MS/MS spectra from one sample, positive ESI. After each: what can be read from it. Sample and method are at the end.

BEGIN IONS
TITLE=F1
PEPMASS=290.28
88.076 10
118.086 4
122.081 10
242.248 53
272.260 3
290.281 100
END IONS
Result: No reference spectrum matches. No formula scored well. Small ions: 118.086 C5H12NO2+, 88.076 C4H10NO+. Eluted at 533 s.

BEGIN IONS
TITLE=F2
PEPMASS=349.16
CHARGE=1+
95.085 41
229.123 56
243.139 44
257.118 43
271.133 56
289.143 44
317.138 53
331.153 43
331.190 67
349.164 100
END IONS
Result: Likely calcium adduct ion: CaC14H31NO4S+. Eluted at 503 s.

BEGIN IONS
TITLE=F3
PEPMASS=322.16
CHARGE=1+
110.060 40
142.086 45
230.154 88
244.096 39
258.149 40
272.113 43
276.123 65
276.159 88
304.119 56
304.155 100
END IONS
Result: Likely calcium adduct ion: CaC12H30N2O3S+. Eluted at 198 s.

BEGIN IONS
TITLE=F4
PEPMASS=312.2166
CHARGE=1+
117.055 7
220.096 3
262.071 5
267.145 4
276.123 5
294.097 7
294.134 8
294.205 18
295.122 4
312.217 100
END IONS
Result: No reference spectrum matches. No formula scored well. Small ions: 117.055 C5H9O3+. Eluted at 201 s.

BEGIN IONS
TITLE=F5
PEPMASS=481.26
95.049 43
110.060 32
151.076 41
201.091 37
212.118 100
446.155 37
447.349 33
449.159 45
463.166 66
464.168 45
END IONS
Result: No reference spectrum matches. No formula scored well. Small ions: 151.076 C9H11O2+, 110.060 C6H8NO+, 95.049 C6H7O+. Eluted at 245 s.

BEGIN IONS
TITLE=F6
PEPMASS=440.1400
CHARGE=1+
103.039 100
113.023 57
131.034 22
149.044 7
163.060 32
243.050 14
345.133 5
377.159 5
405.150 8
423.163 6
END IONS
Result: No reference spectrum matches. No formula scored well. Small ions: 163.060 C6H11O5+, 149.044 C5H9O5+, 131.034 C5H7O4+, 113.023 C5H5O3+, 103.039 C4H7O3+. Eluted at 351 s.

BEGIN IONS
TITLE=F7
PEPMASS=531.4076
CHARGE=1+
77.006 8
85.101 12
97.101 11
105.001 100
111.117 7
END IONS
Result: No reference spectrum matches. No formula scored well. Small ions: 111.117 C8H15+, 97.101 C7H13+, 85.101 C6H13+. Eluted at 675 s.

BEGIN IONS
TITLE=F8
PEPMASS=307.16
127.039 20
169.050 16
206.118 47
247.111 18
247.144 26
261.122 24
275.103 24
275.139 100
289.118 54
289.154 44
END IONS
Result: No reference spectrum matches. No formula scored well. Eluted at 208 s.

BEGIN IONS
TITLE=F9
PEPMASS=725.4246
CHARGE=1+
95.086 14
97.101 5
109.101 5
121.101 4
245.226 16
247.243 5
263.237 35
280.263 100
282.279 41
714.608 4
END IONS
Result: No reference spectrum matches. No formula scored well. Small ions: 97.101 C7H13+, 95.086 C7H11+. Eluted at 676 s.

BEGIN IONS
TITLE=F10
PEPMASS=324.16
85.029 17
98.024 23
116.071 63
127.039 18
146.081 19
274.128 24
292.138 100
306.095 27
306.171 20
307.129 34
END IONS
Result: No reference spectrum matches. No formula scored well. Small ions: 146.081 C6H12NO3+, 127.039 C6H7O3+, 116.071 C5H10NO2+, 98.024 C4H4NO2+, 85.029 C4H5O2+. Eluted at 111 s.

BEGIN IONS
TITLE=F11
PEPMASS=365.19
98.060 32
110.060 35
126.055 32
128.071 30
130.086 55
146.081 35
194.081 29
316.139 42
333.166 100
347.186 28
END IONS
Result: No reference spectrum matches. No formula scored well. Small ions: 146.081 C6H12NO3+, 130.086 C6H12NO2+, 128.071 C6H10NO2+, 126.055 C6H8NO2+, 110.060 C6H8NO+, 98.060 C5H8NO+. Eluted at 39 s.

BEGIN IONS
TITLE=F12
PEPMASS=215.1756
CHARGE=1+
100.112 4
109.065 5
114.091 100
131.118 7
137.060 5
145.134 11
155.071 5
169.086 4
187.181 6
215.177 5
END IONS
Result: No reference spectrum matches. No formula scored well. Small ions: 145.134 C7H17N2O+, 131.118 C6H15N2O+, 114.091 C6H12NO+. Eluted at 247 s.

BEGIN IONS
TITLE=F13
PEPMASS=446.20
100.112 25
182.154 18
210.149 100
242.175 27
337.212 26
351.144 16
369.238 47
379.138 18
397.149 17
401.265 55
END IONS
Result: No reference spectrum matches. No formula scored well. Small ions: 100.112 C6H14N+. Eluted at 379 s.

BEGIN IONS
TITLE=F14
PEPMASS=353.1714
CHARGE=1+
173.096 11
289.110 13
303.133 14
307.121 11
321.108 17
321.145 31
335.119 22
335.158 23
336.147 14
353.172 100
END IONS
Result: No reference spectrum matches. No formula scored well. Eluted at 233 s.

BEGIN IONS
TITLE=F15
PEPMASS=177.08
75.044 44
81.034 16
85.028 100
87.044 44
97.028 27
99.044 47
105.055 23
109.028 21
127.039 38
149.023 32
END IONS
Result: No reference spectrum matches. No formula scored well. Small ions: 109.028 C6H5O2+. Eluted at 57 s.

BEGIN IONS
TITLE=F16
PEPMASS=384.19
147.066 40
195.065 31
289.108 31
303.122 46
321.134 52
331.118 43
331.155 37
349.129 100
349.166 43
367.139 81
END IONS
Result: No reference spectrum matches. No formula scored well. Eluted at 290 s.

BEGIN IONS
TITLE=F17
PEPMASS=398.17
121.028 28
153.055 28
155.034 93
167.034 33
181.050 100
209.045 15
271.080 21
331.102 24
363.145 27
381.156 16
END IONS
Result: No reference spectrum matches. No formula scored well. Small ions: 155.034 C7H7O4+, 153.055 C8H9O3+. Eluted at 261 s.

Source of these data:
Source given for the study: environmental samples
Acquired on: Q Exactive
Study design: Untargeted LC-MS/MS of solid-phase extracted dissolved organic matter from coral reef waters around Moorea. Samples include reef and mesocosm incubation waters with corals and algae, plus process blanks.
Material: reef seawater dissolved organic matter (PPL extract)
Setting: coral reef, Moorea
Extract: solid-phase extraction (PPL)
Project: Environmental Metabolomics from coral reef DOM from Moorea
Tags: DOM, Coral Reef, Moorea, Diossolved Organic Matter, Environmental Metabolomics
